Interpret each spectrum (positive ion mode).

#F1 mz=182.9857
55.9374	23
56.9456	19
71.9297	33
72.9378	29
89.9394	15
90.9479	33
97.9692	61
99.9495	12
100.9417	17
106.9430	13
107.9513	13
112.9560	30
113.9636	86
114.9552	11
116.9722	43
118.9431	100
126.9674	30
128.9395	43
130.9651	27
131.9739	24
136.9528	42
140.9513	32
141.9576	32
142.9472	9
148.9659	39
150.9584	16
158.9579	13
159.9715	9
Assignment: Reads as inorganic or metal-containing ion. It comes off at 801 s.

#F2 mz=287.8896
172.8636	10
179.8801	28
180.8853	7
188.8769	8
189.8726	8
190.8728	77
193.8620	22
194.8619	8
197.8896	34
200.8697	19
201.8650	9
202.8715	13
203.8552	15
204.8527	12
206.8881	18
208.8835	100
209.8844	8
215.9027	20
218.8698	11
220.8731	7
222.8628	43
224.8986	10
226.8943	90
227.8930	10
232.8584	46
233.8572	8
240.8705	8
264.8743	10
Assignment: Reads as inorganic or metal-containing ion. It comes off at 798 s.

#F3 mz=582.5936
281.2971	23
282.2802	100 = C18H36NO+
283.2825	20
299.3067	34 = C18H39N2O+
300.3073	8
537.5353	18 = C34H69N2O2+
538.5401	5
Assignment: [M+NH4]+ of C36H72N2O2; probably N-[2-(hexadecanoylamino)ethyl]octadecanamide, CCCCCCCCCCCCCCCCCC(=O)NCCNC(=O)CCCCCCCCCCCCCCC or a near isomer. It comes off at 717 s.
Structure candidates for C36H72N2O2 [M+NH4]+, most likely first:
- N-[2-(hexadecanoylamino)ethyl]octadecanamide, CCCCCCCCCCCCCCCCCC(=O)NCCNC(=O)CCCCCCCCCCCCCCC (0.72)
- not listed (0.28)

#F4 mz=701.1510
139.0397	11 = C7H7O3+
153.0544	49 = C8H9O3+
163.0396	17 = C9H7O3+
177.0556	6 = C10H9O3+
191.0352	10 = C10H7O4+
209.0451	8 = C10H9O5+
251.0702	5 = C16H11O3+
279.0669	5 = C17H11O4+
295.0620	22 = C17H11O5+
296.0630	6
298.0836	18 = C17H14O5+•
299.0847	8
301.0707	9 = C16H13O6+
313.0703	15 = C17H13O6+
315.0876	48 = C17H15O6+
316.0906	15
323.0563	20 = C18H11O6+
343.0819	17 = C18H15O7+
361.0940	8 = C18H17O8+
429.0965	5 = C25H17O7+
457.0893	5
485.0846	6
503.0995	5 = C27H19O10+
531.0917	23 = C28H19O11+
665.1251	6
683.1429	38 = C36H27O14+
684.1420	19
701.1511	100 = C36H29O15+ (precursor)
Assignment: Tentative composition C36H29O15+. Likely class: 2-arylbenzofuran flavonoids. It comes off at 292 s.
Structure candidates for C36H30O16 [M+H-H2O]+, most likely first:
- Salvianolic acid B, O=C(C=Cc1ccc(O)c2c1C(C(=O)OC(Cc1ccc(O)c(O)c1)C(=O)O)C(c1ccc(O)c(O)c1)O2)OC(Cc1ccc(O)c(O)c1)C(=O)O (0.30)
- not listed (0.70)

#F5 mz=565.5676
158.9644	9
226.9493	10
281.2951	15 = C18H37N2+
282.2802	93 = C18H36NO+
283.2821	22
299.3076	30 = C18H39N2O+
300.3076	5
309.3261	9 = C20H41N2+
310.3119	100 = C20H40NO+
311.3136	25
327.3390	19 = C20H43N2O+
328.3343	4
563.3682	4
565.5634	6 = C36H73N2O2+ (precursor)
Assignment: [M+H]+ of C36H72N2O2; a weak lead is N-[2-(hexadecanoylamino)ethyl]octadecanamide, CCCCCCCCCCCCCCCCCC(=O)NCCNC(=O)CCCCCCCCCCCCCCC or something close to it. Likely class: Fatty Acyls. It comes off at 782 s.
Structure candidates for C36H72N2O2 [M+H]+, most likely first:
- N-[2-(hexadecanoylamino)ethyl]octadecanamide, CCCCCCCCCCCCCCCCCC(=O)NCCNC(=O)CCCCCCCCCCCCCCC (0.63)
- not listed (0.37)

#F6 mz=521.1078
93.0343	4 = C6H5O+
135.0439	35 = C8H7O2+
139.0392	71 = C7H7O3+
140.0420	6
163.0387	17 = C9H7O3+
181.0495	21 = C9H9O4+
221.0582	3
249.0523	17
267.0656	9 = C16H11O4+
275.0352	4
277.0512	24 = C17H9O4+
279.0313	4
279.0648	7 = C17H11O4+
281.0505	5
289.2558	3
293.0463	5 = C17H9O5+
295.0607	78 = C17H11O5+
296.0658	11
297.0455	5
297.0805	4
321.0399	96
322.0432	16
323.0550	71 = C18H11O6+
324.0583	13
339.0503	100 = C18H11O7+
340.0525	17
341.0634	4
519.0891	8
Assignment: Likely formula C27H20O11 ([M+H]+, ion C27H21O11+). It comes off at 273 s.

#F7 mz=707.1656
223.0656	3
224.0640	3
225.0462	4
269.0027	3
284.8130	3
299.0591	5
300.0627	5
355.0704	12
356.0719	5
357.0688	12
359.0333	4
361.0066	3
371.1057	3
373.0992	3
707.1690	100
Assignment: Reads as siloxane background ion. It comes off at 601 s.

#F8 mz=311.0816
92.0496	9 = C6H6N+
108.0447	35 = C6H6NO+
127.0507	3
141.0530	4
154.0614	12 = C6H8N3O2+
155.0686	8
156.0116	37 = C6H6NO2S+
156.0771	100 = C6H10N3O2+
157.0484	4
157.0795	7
173.0588	8
218.0234	9 = C6H8N3O4S+
230.0798	5
245.1036	12 = C12H13N4O2+
311.0811	19 = C12H15N4O4S+ (precursor)
Assignment: Likely Sulfadimethoxine, COc1cc(NS(=O)(=O)c2ccc(N)cc2)nc(OC)n1 (C12H14N4O4S, [M+H]+). Likely class: Benzene and substituted derivatives. It comes off at 261 s.
Structure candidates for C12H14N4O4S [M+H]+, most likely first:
- Sulfadimethoxine, COc1cc(NS(=O)(=O)c2ccc(N)cc2)nc(OC)n1 (0.79)
- sulphamoprine, COc1cc(OC)nc(NS(=O)(=O)c2ccc(N)cc2)n1 (0.09)
- Sulfadoxine, COc1ncnc(NS(=O)(=O)c2ccc(N)cc2)c1OC (0.05)
- not listed (0.07)

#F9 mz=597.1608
135.0439	12 = C8H7O2+
137.0221	9 = C5H6NaO3+
139.0389	29 = C7H7O3+
149.0239	11 = C8H5O3+
153.0553	23 = C8H9O3+
163.0386	54 = C9H7O3+
173.0231	12
177.0190	18 = C9H5O4+
178.0259	9
181.0504	27 = C9H9O4+
189.0184	28
193.0496	17 = C10H9O4+
203.0332	17
207.0658	10 = C11H11O4+
217.0485	8 = C10H10NaO4+
237.0764	17 = C12H13O5+
238.0841	74 = C12H14O5+•
239.0862	15
293.0463	41 = C17H9O5+
294.0522	38 = C17H10O5+•
295.0592	13 = C15H12NaO5+
321.0407	17
325.0714	12 = C18H13O6+
353.0669	30 = C19H13O7+
367.0821	23 = C20H15O7+
368.0843	8
399.1082	100 = C21H19O8+
400.1109	22
Assignment: Likely formula C28H30O13 ([M+Na]+, ion C28H30NaO13+). A better scan would help confirm this. It comes off at 325 s.
Structure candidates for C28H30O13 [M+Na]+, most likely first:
- CC(=O)OCC1OC(Oc2cc3c(cc2C2OCC4C(c5ccc6c(c5)OCO6)OCC24)OCO3)C(O)C(O)C1O (in silico) (0.10)
- CC(=O)OC1C(O)C(CO)OC(Oc2cc3c(cc2C2OCC4C(c5ccc6c(c5)OCO6)OCC24)OCO3)C1O (in silico) (0.03)
- not listed (0.87)

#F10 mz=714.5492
135.1203	6
250.2568	9
262.2529	100 = C18H32N+
263.2560	13
280.2674	12
504.4798	12 = C33H62NO2+
505.4830	8
516.4789	26 = C34H62NO2+
517.4787	9 = C38H61+
534.4880	16 = C34H64NO3+
535.4863	6 = C38H63O+
575.5005	9
696.5400	6 = C40H74NO8+
Assignment: A weak lead: HexCer 34:2;O3, C40H75NO9, [M+H]+. It comes off at 598 s.

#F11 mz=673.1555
135.0460	9
137.0226	4
139.0393	8 = C7H7O3+
145.0303	3
160.0533	4
163.0390	100 = C9H7O3+
164.0424	14
181.0519	6
267.0651	7 = C16H11O4+
268.0729	9
269.0828	5
285.0724	3
295.0610	18 = C17H11O5+
296.0630	6
313.0721	12 = C17H13O6+
314.0753	4
331.0833	7 = C17H15O7+
365.0636	5
371.0789	4
401.0949	4
411.0854	3
429.0987	8 = C25H17O7+
493.1122	17 = C26H21O10+
494.1152	5
495.1218	4
655.1410	5
Assignment: Likely formula C35H28O14 ([M+H]+, ion C35H29O14+). A better scan would help confirm this. It comes off at 315 s.

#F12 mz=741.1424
135.0426	6 = C6H8NaO2+
139.0398	10 = C7H7O3+
181.0498	15 = C9H9O4+
221.0420	14 = C9H10NaO5+
295.0604	11 = C17H11O5+
297.0735	5 = C15H14NaO5+
319.0578	8 = C17H12NaO5+
323.0555	15 = C18H11O6+
324.0594	6
337.0668	7
362.0407	14 = C18H11NaO7+•
363.0488	22 = C18H12NaO7+
364.0502	5
381.0582	22 = C18H14NaO8+
382.0634	5
517.1105	12 = C26H22NaO10+
518.1160	5
521.1080	5
533.0794	4
543.0886	29 = C27H20NaO11+
544.0950	10
561.1014	84 = C27H22NaO12+
562.1048	24
563.1022	4
577.0668	6
595.0752	14 = C28H19O15+
596.0756	5
741.1424	100 = C36H30NaO16+ (precursor)
Assignment: [M+Na]+ of C36H30O16; probably Salvianolic acid B, O=C(C=Cc1ccc(O)c2c1C(C(=O)OC(Cc1ccc(O)c(O)c1)C(=O)O)C(c1ccc(O)c(O)c1)O2)OC(Cc1ccc(O)c(O)c1)C(=O)O or a near isomer. It comes off at 260 s.
Structure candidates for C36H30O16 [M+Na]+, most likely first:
- Salvianolic acid B, O=C(C=Cc1ccc(O)c2c1C(C(=O)OC(Cc1ccc(O)c(O)c1)C(=O)O)C(c1ccc(O)c(O)c1)O2)OC(Cc1ccc(O)c(O)c1)C(=O)O (0.38)
- O=C(C=Cc1cc(O)c2c(c1)C(C(=O)OC(Cc1ccc(O)c(O)c1)C(=O)O)C(c1ccc(O)c(O)c1)O2)OC(Cc1ccc(O)c(O)c1)C(=O)O (0.09)
- Rabdosiin, O=C(OC(Cc1ccc(O)c(O)c1)C(=O)O)C1=Cc2cc(O)c(O)cc2C(c2ccc(O)c(O)c2)C1C(=O)OC(Cc1ccc(O)c(O)c1)C(=O)O (0.05)
- Salvianolic acid E, O=C(C=Cc1ccc(O)c(O)c1C(=Cc1ccc(O)c(O)c1)C(=O)OC(Cc1ccc(O)c(O)c1)C(=O)O)OC(Cc1ccc(O)c(O)c1)C(=O)O (0.05)
- not listed (0.43)

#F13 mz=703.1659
139.0365	9
163.0394	16 = C9H7O3+
181.0486	21
245.0449	15 = C13H9O5+
249.0537	10
251.0687	9
267.0634	17
268.0694	7
269.0773	10
271.0616	59 = C15H11O5+
272.0635	17
277.0498	10 = C17H9O4+
285.0783	14
295.0609	62 = C17H11O5+
296.0676	14 = C17H12O5+•
297.0735	9
313.0708	100 = C17H13O6+
314.0758	12
323.0534	49
324.0571	11
327.0843	20
331.0816	15 = C17H15O7+
341.0686	20
342.0706	8
521.1072	13 = C27H21O11+
653.1265	48
654.1318	18
701.1539	9
Assignment: Likely formula C36H30O15 ([M+H]+, ion C36H31O15+). Likely class: 2-arylbenzofuran flavonoids. It comes off at 299 s.
Structure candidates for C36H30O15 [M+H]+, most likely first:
- O=C(C=Cc1ccc(O)c2c1C(C(=O)OC(Cc1ccc(O)cc1)C(=O)O)C(c1ccc(O)c(O)c1)O2)OC(Cc1ccc(O)c(O)c1)C(=O)O (0.18)
- O=C(C=Cc1ccc(O)c2c1C(C(=O)OC(Cc1ccc(O)c(O)c1)C(=O)O)C(c1ccc(O)c(O)c1)O2)OC(Cc1ccc(O)cc1)C(=O)O (in silico) (0.04)
- not listed (0.78)

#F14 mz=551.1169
139.0371	20 = C5H8NaO3+
145.0307	13
149.0591	13 = C9H9O2+
153.0549	84 = C8H9O3+
163.0410	22
173.0242	10
177.0541	65 = C10H9O3+
178.0618	9
181.0509	34 = C9H9O4+
189.0200	25
190.0213	6
191.0332	21
195.0653	50 = C10H11O4+
196.0721	100
197.0749	6
205.0490	9 = C11H9O4+
221.0452	31 = C11H9O5+
295.0581	6 = C15H12NaO5+
312.0640	10 = C17H12O6+•
313.0735	6
323.0615	10 = C11H15O11+
325.0743	7
339.0505	8 = C18H11O7+
357.0986	47 = C19H17O7+
371.0754	14
401.0766	9
519.0930	14 = C25H20NaO11+
551.1162	14 = C26H24NaO12+ (precursor)
Assignment: Tentative composition C26H24NaO12+. It comes off at 308 s.

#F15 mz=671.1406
137.0219	10
139.0392	8 = C7H7O3+
163.0406	10
181.0526	7
215.0721	9
223.0748	9 = C15H11O2+
233.0597	8 = C16H9O2+
243.0644	6
249.0552	5 = C16H9O3+
251.0713	32 = C16H11O3+
267.0652	14 = C16H11O4+
268.0690	6
269.0820	15 = C16H13O4+
271.0613	91 = C15H11O5+
272.0649	16
277.0511	10 = C17H9O4+
279.0661	9 = C17H11O4+
285.0762	19 = C16H13O5+
295.0598	40 = C17H11O5+
296.0645	10
297.0771	9 = C17H13O5+
313.0711	100 = C17H13O6+
314.0745	22
323.0556	26 = C18H11O6+
331.0829	15 = C17H15O7+
341.0658	12 = C18H13O7+
653.1263	26
654.1330	9
Assignment: Likely formula C35H26O14 ([M+H]+, ion C35H27O14+). It comes off at 296 s.

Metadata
Source given for the study: food metagenome
Mass spectrometer: maXis
Sample metadata: material: oregano, fresh, garden
Title: GFOP - subsets - Qemistree
MassIVE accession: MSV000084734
